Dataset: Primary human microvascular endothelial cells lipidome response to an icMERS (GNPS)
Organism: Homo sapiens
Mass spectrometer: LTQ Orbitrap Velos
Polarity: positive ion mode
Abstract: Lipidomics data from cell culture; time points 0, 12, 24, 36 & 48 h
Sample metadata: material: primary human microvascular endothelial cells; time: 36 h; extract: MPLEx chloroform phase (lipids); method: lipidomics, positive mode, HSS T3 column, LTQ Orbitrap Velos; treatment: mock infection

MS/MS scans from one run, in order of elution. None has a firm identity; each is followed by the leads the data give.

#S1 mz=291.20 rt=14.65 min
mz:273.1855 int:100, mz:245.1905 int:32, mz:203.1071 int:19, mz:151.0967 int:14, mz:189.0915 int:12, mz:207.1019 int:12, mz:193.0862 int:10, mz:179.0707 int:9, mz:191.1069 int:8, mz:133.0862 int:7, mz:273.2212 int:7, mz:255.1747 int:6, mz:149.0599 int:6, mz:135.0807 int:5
Low-mass fragments fit 133.0862 C6H13O3+.

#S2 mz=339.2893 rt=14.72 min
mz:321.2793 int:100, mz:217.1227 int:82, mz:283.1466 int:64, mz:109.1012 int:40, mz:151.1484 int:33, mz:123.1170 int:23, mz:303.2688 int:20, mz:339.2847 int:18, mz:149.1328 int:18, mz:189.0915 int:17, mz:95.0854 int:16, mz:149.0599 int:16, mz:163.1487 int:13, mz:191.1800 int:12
Low-mass fragments fit 163.1487 C12H19+, 151.1484 C11H19+, 149.1328 C11H17+, 123.1170 C9H15+, 109.1012 C8H13+, 95.0854 C7H11+.

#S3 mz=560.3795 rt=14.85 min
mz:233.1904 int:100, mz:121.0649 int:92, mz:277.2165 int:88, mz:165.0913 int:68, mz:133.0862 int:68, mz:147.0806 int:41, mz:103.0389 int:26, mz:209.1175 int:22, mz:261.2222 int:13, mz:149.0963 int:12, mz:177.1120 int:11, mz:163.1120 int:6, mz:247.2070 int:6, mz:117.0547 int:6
Low-mass fragments fit 163.1120 C11H15O+, 133.0862 C6H13O3+, 117.0547 C5H9O3+, 103.0389 C4H7O3+. Often a marker: 133.0862 (polyethylene glycol unit); isomers are possible.
